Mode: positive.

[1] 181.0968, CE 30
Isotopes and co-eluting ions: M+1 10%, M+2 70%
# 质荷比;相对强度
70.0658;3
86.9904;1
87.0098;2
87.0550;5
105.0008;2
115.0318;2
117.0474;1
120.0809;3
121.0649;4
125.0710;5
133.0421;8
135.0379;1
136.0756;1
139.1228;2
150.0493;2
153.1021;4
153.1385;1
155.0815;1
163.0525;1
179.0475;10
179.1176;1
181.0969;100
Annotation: Best ion formula, uncertain: C9H13N2O2+. May be an in-source fragment. tR 2.7 min.

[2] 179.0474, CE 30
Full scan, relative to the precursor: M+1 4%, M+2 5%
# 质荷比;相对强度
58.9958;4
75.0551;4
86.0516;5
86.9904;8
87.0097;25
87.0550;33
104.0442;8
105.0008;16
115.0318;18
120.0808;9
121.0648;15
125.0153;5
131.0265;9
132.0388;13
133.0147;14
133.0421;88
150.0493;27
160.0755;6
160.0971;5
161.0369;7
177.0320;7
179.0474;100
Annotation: Mass differences fit CH2O2 to 133.0421, CH2O2 + H2O to 115.0318. Low-mass fragments fit 87.0550 C3H7N2O+. tR 2.7 min.

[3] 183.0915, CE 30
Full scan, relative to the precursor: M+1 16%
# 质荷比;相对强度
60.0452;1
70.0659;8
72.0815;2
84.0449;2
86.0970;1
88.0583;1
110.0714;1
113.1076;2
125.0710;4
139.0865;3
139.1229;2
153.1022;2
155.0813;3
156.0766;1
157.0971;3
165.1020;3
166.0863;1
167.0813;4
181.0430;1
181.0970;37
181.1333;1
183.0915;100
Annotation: Best ion formula, uncertain: C12H11N2+. The call may need more than this one scan. tR 2.7 min.

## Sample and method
Source: Mus musculus gut microbiota
Acquired on: Thermo Q Exactive Orbitrap
Material: culture medium of fecal microbiota
Treatment: 13C-inulin
Dose: 4 g/L
Method: HILIC positive mode
Time: 24 h
Run details: chromatography: HILIC; SeQuant ZIC-HILIC (150 x 2.1mm, 5um)
Title: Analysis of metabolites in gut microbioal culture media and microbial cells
